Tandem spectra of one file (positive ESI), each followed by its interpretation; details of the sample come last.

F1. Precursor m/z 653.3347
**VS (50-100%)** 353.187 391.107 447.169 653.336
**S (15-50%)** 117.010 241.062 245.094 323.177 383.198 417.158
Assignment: Tentative composition C34H55O8P2+. Estimated probability 0.57. Retention time: 12.2 min.

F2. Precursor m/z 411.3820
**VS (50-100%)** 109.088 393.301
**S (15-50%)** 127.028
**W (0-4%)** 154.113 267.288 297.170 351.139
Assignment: Composition C26H51O3+; not identified further. This scan alone may not settle the call. Some main peaks are unassigned, so the spectrum may be mixed. Retention time: 13.6 min.

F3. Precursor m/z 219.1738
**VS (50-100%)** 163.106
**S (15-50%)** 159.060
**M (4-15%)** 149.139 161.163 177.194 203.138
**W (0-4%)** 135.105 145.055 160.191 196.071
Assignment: Tentative composition C15H23O+. This scan alone may not settle the call. Some main peaks are unassigned, so the spectrum may be mixed. Retention time: 12.6 min.

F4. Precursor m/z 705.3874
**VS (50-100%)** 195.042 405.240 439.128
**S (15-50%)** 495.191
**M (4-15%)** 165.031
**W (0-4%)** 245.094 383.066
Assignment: Ranked ion formulas (unconfirmed): C35H63O10P2+ 0.28. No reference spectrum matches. Retention time: 12.3 min.

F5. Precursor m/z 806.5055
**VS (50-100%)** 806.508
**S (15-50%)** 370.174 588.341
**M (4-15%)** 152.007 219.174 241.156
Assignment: Tentatively CC(C)Cc1cc(Cn2c(=O)n(Cc3cc(CC(C)C)c(O)c(C(C)(C)C)c3)c(=O)n(Cc3cc(CC(C)C)c(O)c(C(C)(C)C)c3)c2=O)cc(C(C)(C)C)c1O or a related isomer (C48H69N3O6, [M+Na]+). Estimated probability 0.51. Retention time: 14.4 min.
Structure candidates for C48H69N3O6 [M+Na]+, most likely first: Irganox 3114, CC(C)(C)c1cc(Cn2c(=O)n(Cc3cc(C(C)(C)C)c(O)c(C(C)(C)C)c3)c(=O)n(Cc3cc(C(C)(C)C)c(O)c(C(C)(C)C)c3)c2=O)cc(C(C)(C)C)c1O (0.30) | CC(C)Cc1cc(Cn2c(=O)n(Cc3cc(CC(C)C)c(O)c(C(C)(C)C)c3)c(=O)n(Cc3cc(CC(C)C)c(O)c(C(C)(C)C)c3)c2=O)cc(C(C)(C)C)c1O (0.03) | none of these (0.67)

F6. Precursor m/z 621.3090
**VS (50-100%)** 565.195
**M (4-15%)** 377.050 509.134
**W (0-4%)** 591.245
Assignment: Composition C33H51O7P2+; not identified further. This scan alone may not settle the call. Some main peaks are unassigned, so the spectrum may be mixed. Retention time: 12.9 min.

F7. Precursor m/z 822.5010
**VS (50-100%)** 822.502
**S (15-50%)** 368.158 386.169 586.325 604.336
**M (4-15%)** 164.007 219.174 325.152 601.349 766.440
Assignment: Neutral losses: C4H8 to 766.440. Likely formula C48H69N3O7 ([M+Na]+, ion C48H69N3NaO7+). Estimated probability 0.89. Retention time: 13.8 min.
Structure candidates for C48H69N3O7 [M+Na]+, most likely first: CC(C)(C)c1cc(Cn2c(=O)n(Cc3cc(C(C)(C)C)c(O)c(C(C)(C)C)c3)c(=O)n(Cc3cc(C(C)(C)C)c(O)c(C(C)(C)CO)c3)c2=O)cc(C(C)(C)C)c1O (in silico) (0.07) | CC(C)(C)c1cc(Cn2c(=O)n(Cc3cc(C(C)(C)C)c(O)c(C(C)(C)C)c3)c(=O)n(C(O)c3cc(C(C)(C)C)c(O)c(C(C)(C)C)c3)c2=O)cc(C(C)(C)C)c1O (in silico) (0.04) | CC(C)(C)c1cc(Cn2c(=O)n(Cc3cc(C(C)(C)C)c(O)c(C(C)(C)C)c3)c(=O)n(Cc3cc(C(C)(C)C)c(O)c(C(C)(C)C)c3O)c2=O)cc(C(C)(C)C)c1O (in silico) (0.04) | none of these (0.85)

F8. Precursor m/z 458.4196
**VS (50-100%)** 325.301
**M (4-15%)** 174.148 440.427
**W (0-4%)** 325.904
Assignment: Composition C27H56NO4+; not identified further. This scan alone may not settle the call. Some main peaks are unassigned, so the spectrum may be mixed. Retention time: 14.3 min.

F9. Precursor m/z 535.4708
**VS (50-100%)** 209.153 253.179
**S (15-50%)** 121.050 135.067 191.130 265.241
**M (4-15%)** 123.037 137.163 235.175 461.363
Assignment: Tentative composition C34H63O4+. Retention time: 13.9 min.

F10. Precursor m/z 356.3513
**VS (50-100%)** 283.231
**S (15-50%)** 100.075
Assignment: Likely formula C22H45NO2 ([M+H]+, ion C22H46NO2+). Retention time: 13.9 min.

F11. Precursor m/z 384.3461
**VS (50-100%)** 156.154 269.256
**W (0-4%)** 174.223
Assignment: Tentative composition C23H46NO3+. Some main peaks are unassigned, so the spectrum may be mixed. Retention time: 13.2 min.

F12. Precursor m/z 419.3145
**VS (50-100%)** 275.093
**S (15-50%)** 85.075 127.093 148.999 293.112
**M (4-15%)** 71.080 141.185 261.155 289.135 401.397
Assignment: Tentative composition C26H43O4+. This scan alone may not settle the call. Some main peaks are unassigned, so the spectrum may be mixed. Retention time: 14.1 min.

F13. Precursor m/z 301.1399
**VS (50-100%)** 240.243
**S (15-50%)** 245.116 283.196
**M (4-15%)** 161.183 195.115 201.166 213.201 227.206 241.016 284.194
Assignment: Composition C16H22NaO4+; not identified further. This ion alone may not settle the call. Retention time: 13.2 min.

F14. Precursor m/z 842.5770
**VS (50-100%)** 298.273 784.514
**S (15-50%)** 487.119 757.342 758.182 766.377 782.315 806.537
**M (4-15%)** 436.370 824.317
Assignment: Tentative composition C50H76N5O6+. This ion alone may not settle the call. Estimated probability 0.70. Retention time: 14.3 min.

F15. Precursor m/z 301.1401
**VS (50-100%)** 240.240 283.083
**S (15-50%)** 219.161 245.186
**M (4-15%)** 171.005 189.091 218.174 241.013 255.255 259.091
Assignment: Composition C16H22NaO4+; not identified further. This scan alone may not settle the call. Retention time: 12.5 min.

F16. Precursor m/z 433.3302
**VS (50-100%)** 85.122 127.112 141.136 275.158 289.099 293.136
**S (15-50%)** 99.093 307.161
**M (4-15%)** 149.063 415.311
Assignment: Tentative composition C27H45O4+. This scan alone may not settle the call. Some main peaks are unassigned, so the spectrum may be mixed. Retention time: 14.2 min.

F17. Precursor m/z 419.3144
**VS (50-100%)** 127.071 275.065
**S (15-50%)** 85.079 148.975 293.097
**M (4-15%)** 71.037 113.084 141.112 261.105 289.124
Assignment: Tentative composition C26H43O4+. This scan alone may not settle the call. Some main peaks are unassigned, so the spectrum may be mixed. Retention time: 13.6 min.

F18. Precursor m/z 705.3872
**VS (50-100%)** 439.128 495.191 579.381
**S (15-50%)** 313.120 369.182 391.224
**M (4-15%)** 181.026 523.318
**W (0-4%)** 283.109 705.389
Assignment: Ranked ion formulas (unconfirmed): C35H63O10P2+ 0.38; C40H59NaO7P+ 0.11. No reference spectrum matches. Retention time: 13.1 min.

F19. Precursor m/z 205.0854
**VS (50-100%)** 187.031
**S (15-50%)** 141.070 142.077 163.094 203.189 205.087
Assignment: Neutral losses: CH2O2 + H2O to 141.070. Tentative composition C12H13O3+. This scan alone may not settle the call. Retention time: 12.4 min.

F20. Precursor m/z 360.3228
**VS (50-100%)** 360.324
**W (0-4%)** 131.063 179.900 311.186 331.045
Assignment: Tentative composition C22H43NNaO+. This ion alone may not settle the call. Retention time: 14.0 min.

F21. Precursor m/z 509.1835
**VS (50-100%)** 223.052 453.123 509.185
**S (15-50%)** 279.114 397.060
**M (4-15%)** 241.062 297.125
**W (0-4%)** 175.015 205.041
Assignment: Likely metal adduct ion. Estimated probability 0.66. Retention time: 12.2 min.

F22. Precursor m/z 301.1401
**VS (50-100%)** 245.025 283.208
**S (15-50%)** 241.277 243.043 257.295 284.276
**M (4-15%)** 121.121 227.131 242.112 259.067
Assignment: Composition C16H22NaO4+; not identified further. This ion alone may not settle the call. Retention time: 12.8 min.

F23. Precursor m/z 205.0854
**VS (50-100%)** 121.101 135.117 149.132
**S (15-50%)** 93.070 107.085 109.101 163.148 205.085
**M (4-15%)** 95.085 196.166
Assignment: Composition C12H13O3+; not identified further. This scan alone may not settle the call. Retention time: 13.9 min.

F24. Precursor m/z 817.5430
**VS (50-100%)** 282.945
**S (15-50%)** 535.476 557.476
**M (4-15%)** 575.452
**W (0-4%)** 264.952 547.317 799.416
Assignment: Tentative composition C48H73N4O7+. This ion alone may not settle the call. Some main peaks are unassigned, so the spectrum may be mixed. Retention time: 13.8 min.

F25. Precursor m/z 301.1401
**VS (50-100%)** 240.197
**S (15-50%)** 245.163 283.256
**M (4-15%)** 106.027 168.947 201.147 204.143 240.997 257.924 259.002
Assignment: Composition C16H22NaO4+; not identified further. This ion alone may not settle the call. Retention time: 14.1 min.

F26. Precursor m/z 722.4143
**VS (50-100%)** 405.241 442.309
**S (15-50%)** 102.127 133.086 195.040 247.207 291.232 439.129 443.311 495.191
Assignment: Low-mass fragments fit 133.086 C6H13O3+, 102.127 C6H16N+. Ranked ion formulas (unconfirmed): C44H56N3O6+ 0.19. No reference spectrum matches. Retention time: 12.6 min.

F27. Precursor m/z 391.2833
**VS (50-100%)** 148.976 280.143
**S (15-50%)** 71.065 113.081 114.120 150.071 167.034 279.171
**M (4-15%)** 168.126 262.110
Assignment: Tentative composition C24H39O4+. This scan alone may not settle the call. Some main peaks are unassigned, so the spectrum may be mixed. Retention time: 13.0 min.

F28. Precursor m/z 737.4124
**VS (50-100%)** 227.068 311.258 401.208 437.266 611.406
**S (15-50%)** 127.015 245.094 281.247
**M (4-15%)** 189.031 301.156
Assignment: Ranked ion formulas (unconfirmed): C36H67O11P2+ 0.16. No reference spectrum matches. Retention time: 12.2 min.

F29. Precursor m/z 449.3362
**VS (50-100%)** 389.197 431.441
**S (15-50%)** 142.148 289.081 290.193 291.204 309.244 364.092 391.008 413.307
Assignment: Composition C26H45N2O4+; not identified further. This scan alone may not settle the call. Some main peaks are unassigned, so the spectrum may be mixed. Retention time: 13.3 min.

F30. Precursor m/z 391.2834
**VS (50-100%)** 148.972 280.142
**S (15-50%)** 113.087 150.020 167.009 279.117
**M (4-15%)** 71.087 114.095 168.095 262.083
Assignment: Tentative composition C24H39O4+. This scan alone may not settle the call. Some main peaks are unassigned, so the spectrum may be mixed. Retention time: 14.1 min.

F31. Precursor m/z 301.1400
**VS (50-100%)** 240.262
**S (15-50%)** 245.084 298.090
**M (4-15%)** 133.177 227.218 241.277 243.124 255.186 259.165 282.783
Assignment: Composition C16H22NaO4+; not identified further. This ion alone may not settle the call. Retention time: 13.6 min.

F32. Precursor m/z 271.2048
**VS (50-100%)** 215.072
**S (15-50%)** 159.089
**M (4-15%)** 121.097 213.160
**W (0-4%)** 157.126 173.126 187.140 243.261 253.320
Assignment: Composition C19H27O+; not identified further. This scan alone may not settle the call. Some main peaks are unassigned, so the spectrum may be mixed. Retention time: 12.3 min.

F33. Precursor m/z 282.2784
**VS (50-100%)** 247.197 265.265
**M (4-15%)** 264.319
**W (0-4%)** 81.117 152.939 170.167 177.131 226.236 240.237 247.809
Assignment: Tentative composition C18H36NO+. This scan alone may not settle the call. Some main peaks are unassigned, so the spectrum may be mixed. Retention time: 13.0 min.

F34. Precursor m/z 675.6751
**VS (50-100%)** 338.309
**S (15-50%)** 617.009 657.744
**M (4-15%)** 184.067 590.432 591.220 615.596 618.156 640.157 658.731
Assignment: Composition C44H87N2O2+; not identified further. This scan alone may not settle the call. Retention time: 14.0 min.

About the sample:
Sample origin: Homo sapiens
Instrument: LTQ Velos ETD
Sample metadata: material: cerebrospinal fluid; clinical group: reference population (no known metabolic disease); method: lipidomics LC-MS/MS positive mode
Project: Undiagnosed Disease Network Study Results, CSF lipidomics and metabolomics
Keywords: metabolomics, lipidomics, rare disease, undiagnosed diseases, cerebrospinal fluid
